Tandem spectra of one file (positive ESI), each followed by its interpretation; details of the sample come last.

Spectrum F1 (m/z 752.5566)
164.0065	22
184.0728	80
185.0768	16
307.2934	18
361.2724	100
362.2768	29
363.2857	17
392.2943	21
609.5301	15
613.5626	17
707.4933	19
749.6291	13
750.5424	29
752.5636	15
Ion formula probably C43H79NO7P+. Class: Glycerophospholipids. RT = 676 s.
Peak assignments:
- 752.5636: precursor
- 707.4933: C41H72O7P+ (loss of C2H7N)
- 363.2857: C23H39O3+
- 361.2724: C23H37O3+

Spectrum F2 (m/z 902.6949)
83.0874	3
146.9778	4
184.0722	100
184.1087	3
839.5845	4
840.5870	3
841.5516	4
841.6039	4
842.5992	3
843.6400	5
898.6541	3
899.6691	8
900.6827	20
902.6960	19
Likely formula C54H96NO7P ([M+H]+, ion C54H97NO7P+). RT = 649 s

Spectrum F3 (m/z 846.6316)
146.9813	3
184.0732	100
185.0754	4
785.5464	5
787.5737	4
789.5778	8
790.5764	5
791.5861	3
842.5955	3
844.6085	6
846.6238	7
Likely the lipid PC O-42:7 (C50H88NO7P, [M+H]+). This scan alone may not settle the call. RT = 640 s.
Peak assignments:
- 790.5764: C46H81NO7P+ (loss of C4H8)
- 789.5778: C47H82O7P+ (loss of C3H7N)

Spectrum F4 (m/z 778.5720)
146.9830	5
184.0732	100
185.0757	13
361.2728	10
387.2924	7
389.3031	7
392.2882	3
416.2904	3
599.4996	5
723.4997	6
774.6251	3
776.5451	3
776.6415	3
Likely formula C45H80NO7P ([M+H]+, ion C45H81NO7P+). RT = 648 s.
Peak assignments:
- 599.4996: C39H67O4+
- 389.3031: C25H41O3+
- 361.2728: C23H37O3+
- 146.9830: C4H4O4P+

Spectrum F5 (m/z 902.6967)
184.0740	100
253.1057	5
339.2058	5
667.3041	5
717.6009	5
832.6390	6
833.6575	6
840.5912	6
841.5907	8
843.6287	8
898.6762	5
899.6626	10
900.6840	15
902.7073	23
Tentatively the lipid PC O-46:7 (C54H96NO7P, [M+H]+). RT = 647 s.
Peak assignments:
- 902.7073: precursor
- 843.6287: C51H88O7P+ (loss of C3H9N)
- 832.6390: C53H87NO4P+ (loss of CH10O3)
- 339.2058: C19H32O3P+

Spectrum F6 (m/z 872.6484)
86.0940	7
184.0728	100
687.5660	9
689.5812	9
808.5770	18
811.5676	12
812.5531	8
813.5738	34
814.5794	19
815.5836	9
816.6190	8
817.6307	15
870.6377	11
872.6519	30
Ion formula probably C50H92NNaO7P+. This ion alone may not settle the call. RT = 670 s.
Peak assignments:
- 872.6519: precursor
- 813.5738: C47H83NaO7P+ (loss of C3H9N)

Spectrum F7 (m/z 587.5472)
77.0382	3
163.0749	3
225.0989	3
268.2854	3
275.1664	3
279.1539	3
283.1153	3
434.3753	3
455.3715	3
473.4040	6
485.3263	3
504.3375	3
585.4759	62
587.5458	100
The ion is C36H72N2NaO2+. This ion alone may not settle the call. RT = 640 s

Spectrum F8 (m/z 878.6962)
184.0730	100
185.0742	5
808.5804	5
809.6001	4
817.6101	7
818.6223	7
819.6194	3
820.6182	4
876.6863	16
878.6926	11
Likely formula C52H96NO7P ([M+H]+, ion C52H97NO7P+). RT = 683 s.
Peak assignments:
- 878.6926: precursor
- 820.6182: C48H87NO7P+ (loss of C4H10)

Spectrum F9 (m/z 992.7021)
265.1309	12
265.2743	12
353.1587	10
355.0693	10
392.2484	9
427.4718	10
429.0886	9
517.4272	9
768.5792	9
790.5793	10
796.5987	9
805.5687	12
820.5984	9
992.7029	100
Likely the lipid Hex2Cer 42:3;O2 (C54H99NO13, [M+Na]+). This ion alone may not settle the call. RT = 682 s

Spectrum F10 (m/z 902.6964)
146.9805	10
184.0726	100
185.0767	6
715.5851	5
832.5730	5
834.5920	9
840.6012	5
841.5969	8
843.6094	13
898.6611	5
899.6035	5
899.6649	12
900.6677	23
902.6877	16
Likely formula C54H96NO7P ([M+H]+, ion C54H97NO7P+). This scan alone may not settle the call. RT = 640 s

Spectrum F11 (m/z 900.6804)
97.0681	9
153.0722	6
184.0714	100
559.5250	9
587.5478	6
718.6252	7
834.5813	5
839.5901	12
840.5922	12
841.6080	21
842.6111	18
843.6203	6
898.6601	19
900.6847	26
Tentatively the lipid PC O-46:8 (C54H94NO7P, [M+H]+). This scan alone may not settle the call. RT = 639 s.
Peak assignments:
- 900.6847: precursor
- 843.6203: C51H88O7P+ (loss of C3H7N)
- 842.6111: C50H85NO7P+ (loss of C4H10)
- 841.6080: C51H86O7P+ (loss of C3H9N)
- 587.5478: C36H76O3P+

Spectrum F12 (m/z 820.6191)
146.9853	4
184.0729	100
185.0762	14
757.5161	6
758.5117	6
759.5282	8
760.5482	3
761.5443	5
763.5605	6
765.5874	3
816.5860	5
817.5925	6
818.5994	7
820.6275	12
Likely formula C48H86NO7P ([M+H]+, ion C48H87NO7P+). Class: Glycerophospholipids. This scan alone may not settle the call. RT = 683 s.
Peak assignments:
- 820.6275: precursor
- 763.5605: C45H80O7P+ (loss of C3H7N)
- 761.5443: C45H78O7P+ (loss of C3H9N)

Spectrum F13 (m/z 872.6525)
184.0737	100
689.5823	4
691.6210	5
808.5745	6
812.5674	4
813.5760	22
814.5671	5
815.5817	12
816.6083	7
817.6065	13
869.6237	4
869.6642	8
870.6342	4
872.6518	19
Ion formula probably C52H91NO7P+. RT = 645 s.
Peak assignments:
- 872.6518: precursor
- 817.6065: C49H86O7P+ (loss of C3H5N)
- 814.5671: C48H81NO7P+ (loss of C4H10)
- 813.5760: C49H82O7P+ (loss of C3H9N)

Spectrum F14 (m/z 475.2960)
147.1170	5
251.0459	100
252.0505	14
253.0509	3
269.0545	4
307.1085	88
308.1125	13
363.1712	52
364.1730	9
Likely formula C28H43O4P ([M+H]+, ion C28H44O4P+). Class: Organic phosphoric acids and derivatives. RT = 638 s.
Peak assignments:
- 363.1712: C20H28O4P+
- 307.1085: C16H20O4P+
- 251.0459: C12H12O4P+
- 147.1170: C11H15+
Ranked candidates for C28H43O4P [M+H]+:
- bis(2,4-ditert-butylphenyl) hydrogen phosphate, CC(C)(C)c1ccc(OP(=O)(O)Oc2ccc(C(C)(C)C)cc2C(C)(C)C)c(C(C)(C)C)c1: 0.30
- bis(2,6-ditert-butylphenyl) hydrogen phosphate, CC(C)(C)c1cccc(C(C)(C)C)c1OP(=O)(O)Oc1c(C(C)(C)C)cccc1C(C)(C)C: 0.07
- CC(C)(C)CC(C)(C)c1ccc(OP(=O)(O)Oc2ccc(C(C)(C)CC(C)(C)C)cc2)cc1: 0.04
- bis(3,5-ditert-butylphenyl) hydrogen phosphate, CC(C)(C)c1cc(OP(=O)(O)Oc2cc(C(C)(C)C)cc(C(C)(C)C)c2)cc(C(C)(C)C)c1: 0.03
- not listed: 0.56

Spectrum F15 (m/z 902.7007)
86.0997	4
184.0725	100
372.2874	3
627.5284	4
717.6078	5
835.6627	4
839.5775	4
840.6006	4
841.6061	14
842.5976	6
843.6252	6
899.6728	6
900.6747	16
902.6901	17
Ion formula probably C54H97NO7P+. RT = 637 s.
Peak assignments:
- 902.6901: precursor
- 843.6252: C51H88O7P+ (loss of C3H9N)
- 717.6078: C42H86O6P+

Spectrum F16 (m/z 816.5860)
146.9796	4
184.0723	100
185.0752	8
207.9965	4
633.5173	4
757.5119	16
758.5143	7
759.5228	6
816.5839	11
Ion formula probably C46H84NNaO7P+. Class: Glycerophospholipids. RT = 675 s.
Peak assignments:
- 816.5839: precursor
- 759.5228: C43H77NaO7P+ (loss of C3H7N)
- 757.5119: C43H75NaO7P+ (loss of C3H9N)
- 207.9965: C3H8NNaO6P+

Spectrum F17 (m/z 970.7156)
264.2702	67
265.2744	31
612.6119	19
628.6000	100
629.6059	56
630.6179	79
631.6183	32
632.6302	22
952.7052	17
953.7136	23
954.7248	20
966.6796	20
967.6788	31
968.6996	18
Likely formula C54H99NO13 ([M+H]+, ion C54H100NO13+). Class: Sphingolipids. RT = 683 s.
Peak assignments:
- 952.7052: C54H98NO12+ (loss of H2O)
- 632.6302: C42H82NO2+
- 630.6179: C42H80NO2+
- 629.6059: C39H81O5+
- 628.6000: C42H78NO2+
- 612.6119: C42H78NO+
- 264.2702: C18H34N+

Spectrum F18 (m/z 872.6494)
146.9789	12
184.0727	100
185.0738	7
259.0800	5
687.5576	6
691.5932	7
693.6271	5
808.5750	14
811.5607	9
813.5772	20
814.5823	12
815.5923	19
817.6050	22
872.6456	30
Ion formula probably C52H91NO7P+. This scan alone may not settle the call. RT = 644 s.
Peak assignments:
- 817.6050: C49H86O7P+ (loss of C3H5N)
- 815.5923: C49H84O7P+ (loss of C3H7N)
- 813.5772: C49H82O7P+ (loss of C3H9N)

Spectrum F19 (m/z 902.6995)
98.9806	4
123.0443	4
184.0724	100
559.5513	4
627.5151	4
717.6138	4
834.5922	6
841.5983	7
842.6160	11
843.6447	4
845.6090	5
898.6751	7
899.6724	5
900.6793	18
Ion formula probably C54H97NO7P+. RT = 642 s.
Peak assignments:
- 123.0443: C7H7O2+

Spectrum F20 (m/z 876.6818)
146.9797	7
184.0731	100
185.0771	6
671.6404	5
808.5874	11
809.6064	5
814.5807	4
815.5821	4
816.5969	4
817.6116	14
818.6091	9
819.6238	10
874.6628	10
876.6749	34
Likely the lipid PC O-44:6 (C52H94NO7P, [M+H]+). RT = 673 s.
Peak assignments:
- 876.6749: precursor
- 819.6238: C49H88O7P+ (loss of C3H7N)
- 818.6091: C48H85NO7P+ (loss of C4H10)
- 817.6116: C49H86O7P+ (loss of C3H9N)

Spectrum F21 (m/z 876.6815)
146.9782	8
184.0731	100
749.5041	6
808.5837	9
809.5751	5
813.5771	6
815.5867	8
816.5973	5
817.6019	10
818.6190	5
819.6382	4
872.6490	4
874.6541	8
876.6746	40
Likely the lipid PC O-44:6 (C52H94NO7P, [M+H]+). RT = 675 s.
Peak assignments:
- 876.6746: precursor
- 817.6019: C49H86O7P+ (loss of C3H9N)

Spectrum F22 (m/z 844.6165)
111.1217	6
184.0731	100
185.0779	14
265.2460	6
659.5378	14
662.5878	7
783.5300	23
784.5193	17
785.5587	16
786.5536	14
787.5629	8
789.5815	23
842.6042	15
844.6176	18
Likely formula C50H86NO7P ([M+H]+, ion C50H87NO7P+). This scan alone may not settle the call. RT = 670 s.
Peak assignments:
- 844.6176: precursor
- 789.5815: C47H82O7P+ (loss of C3H5N)
- 787.5629: C47H80O7P+ (loss of C3H7N)

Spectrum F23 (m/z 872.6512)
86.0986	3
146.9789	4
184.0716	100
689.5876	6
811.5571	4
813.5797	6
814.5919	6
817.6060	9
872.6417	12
Ion formula probably C52H91NO7P+. This scan alone may not settle the call. RT = 637 s.
Peak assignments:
- 872.6417: precursor
- 817.6060: C49H86O7P+ (loss of C3H5N)
- 813.5797: C49H82O7P+ (loss of C3H9N)

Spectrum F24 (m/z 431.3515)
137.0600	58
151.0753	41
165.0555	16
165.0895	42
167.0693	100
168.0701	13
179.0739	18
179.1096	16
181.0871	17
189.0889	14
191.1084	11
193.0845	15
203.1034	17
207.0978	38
Ion formula probably C28H47O3+. RT = 662 s.
Peak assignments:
- 193.0845: C11H13O3+
- 189.0889: C12H13O2+
- 181.0871: C10H13O3+
- 167.0693: C9H11O3+
- 165.0895: C10H13O2+
- 165.0555: C9H9O3+
- 151.0753: C9H11O2+
- 137.0600: C8H9O2+
Ranked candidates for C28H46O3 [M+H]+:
- CC1=C(C)C2=C(CCC(C)(CCCC(C)CCCC(C)CCCC(C)C)O2)C(=O)C1=O: 0.11
- CC(=CCC1=C(O)C(C)=C(C)C(=O)C1=O)CCCC(C)CCCC(C)CCCC(C)C: 0.06
- Cc1c(O)cc2c(c1C)OC(C)(CCCC(C)CCCC(C)CCCC(C)C)CC2=O: 0.05
- Cc1c(O)cc2c(c1C=O)OC(C)(CCCC(C)CCCC(C)CCCC(C)C)CC2: 0.03
- not listed: 0.75

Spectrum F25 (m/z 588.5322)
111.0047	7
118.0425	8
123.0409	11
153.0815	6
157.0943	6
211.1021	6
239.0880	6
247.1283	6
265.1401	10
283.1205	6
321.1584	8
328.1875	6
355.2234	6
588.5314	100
Ion formula probably C36H71NNaO3+. This ion alone may not settle the call. RT = 677 s

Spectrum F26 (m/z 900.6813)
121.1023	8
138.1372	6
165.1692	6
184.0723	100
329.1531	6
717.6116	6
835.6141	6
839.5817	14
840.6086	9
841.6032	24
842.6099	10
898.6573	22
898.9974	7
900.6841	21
Tentatively the lipid PC O-46:8 (C54H94NO7P, [M+H]+). This scan alone may not settle the call. RT = 645 s.
Peak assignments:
- 900.6841: precursor
- 842.6099: C50H85NO7P+ (loss of C4H10)
- 841.6032: C51H86O7P+ (loss of C3H9N)
- 121.1023: C9H13+

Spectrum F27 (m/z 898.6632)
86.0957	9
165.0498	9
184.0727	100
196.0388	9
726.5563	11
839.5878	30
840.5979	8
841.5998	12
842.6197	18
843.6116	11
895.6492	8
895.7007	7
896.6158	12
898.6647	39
Ion formula probably C52H94NNaO7P+. This ion alone may not settle the call. RT = 642 s.
Peak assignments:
- 898.6647: precursor
- 841.5998: C49H87NaO7P+ (loss of C3H7N)
- 839.5878: C49H85NaO7P+ (loss of C3H9N)
- 86.0957: C5H12N+

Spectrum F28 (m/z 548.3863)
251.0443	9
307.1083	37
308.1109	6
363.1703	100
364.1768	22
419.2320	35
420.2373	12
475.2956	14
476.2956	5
Likely formula C32H51O4P ([M+NH4]+, ion C32H55NO4P+). RT = 638 s.
Peak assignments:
- 476.2956: C27H43NO4P+ (loss of C5H12)
- 475.2956: C28H44O4P+ (loss of C4H11N)
- 419.2320: C24H36O4P+
- 363.1703: C20H28O4P+
- 307.1083: C16H20O4P+
- 251.0443: C12H12O4P+
Ranked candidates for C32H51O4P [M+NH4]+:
- CCCCOP(=O)(Oc1ccc(C(C)(C)C)cc1C(C)(C)C)Oc1ccc(C(C)(C)C)cc1C(C)(C)C (in silico): 0.13
- not listed: 0.87

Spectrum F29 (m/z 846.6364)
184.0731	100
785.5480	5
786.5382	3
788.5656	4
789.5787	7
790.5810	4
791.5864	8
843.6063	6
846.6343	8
Tentatively the lipid PC O-42:7 (C50H88NO7P, [M+H]+). This scan alone may not settle the call. RT = 639 s.
Peak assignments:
- 846.6343: precursor
- 791.5864: C47H84O7P+ (loss of C3H5N)
- 789.5787: C47H82O7P+ (loss of C3H7N)

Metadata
Organism or sample type: Homo sapiens
MS platform: maXis
This injection: method: Bruker maXis Impact II, C18 reversed-phase LC-MS/MS; clinical group: cystic fibrosis; material: sputum; extract: ethyl acetate and methanol
Project: Longitudinal CF Sputum Samples
